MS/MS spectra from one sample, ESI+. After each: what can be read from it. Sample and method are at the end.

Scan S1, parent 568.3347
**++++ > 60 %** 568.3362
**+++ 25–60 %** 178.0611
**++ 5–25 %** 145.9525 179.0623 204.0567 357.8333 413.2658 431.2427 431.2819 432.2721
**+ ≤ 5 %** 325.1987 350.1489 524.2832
Ion formula probably C30H47N3NaO6+. This scan alone may not settle the call. Retention time: 3.2 min.
Assigned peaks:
  m/z 178.0611 C8H8N3O2+
  m/z 325.1987 C16H30NaO5+
  m/z 524.2832 C28H41N2NaO6+•
  m/z 568.3362 precursor

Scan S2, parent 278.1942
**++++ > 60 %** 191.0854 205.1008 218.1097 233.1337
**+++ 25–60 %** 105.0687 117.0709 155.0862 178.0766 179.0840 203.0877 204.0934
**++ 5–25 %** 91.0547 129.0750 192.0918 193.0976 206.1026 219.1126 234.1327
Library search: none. No formula scored well. Low-mass fragments fit 117.0709 C9H9+, 91.0547 C7H7+. Retention time: 3.8 min.

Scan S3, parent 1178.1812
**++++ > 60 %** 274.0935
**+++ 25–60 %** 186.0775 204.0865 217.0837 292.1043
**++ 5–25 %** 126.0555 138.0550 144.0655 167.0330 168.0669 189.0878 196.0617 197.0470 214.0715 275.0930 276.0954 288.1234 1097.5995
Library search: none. No formula scored well. Low-mass fragments fit 144.0655 C6H10NO3+, 126.0555 C6H8NO2+. Retention time: 4.2 min.

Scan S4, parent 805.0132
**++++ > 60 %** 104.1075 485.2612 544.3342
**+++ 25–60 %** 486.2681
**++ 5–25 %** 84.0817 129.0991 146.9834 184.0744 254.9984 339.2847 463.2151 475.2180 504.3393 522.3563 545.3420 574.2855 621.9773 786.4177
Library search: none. No formula scored well. Low-mass fragments fit 104.1075 C5H14NO+, 84.0817 C5H10N+. Retention time: 7.5 min.

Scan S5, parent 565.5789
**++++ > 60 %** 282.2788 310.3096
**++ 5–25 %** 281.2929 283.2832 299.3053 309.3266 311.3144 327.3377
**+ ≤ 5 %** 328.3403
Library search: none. Candidate ion formulas, none certain: C35H73N4O+ (62% of fragment height). Retention time: 15.1 min.

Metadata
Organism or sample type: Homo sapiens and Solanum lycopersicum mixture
MS platform: maXis
Material: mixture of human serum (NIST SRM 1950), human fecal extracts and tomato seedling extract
Extract: 70/30 methanol/water, SPE Oasis HLB
Serum percent: 100
Title: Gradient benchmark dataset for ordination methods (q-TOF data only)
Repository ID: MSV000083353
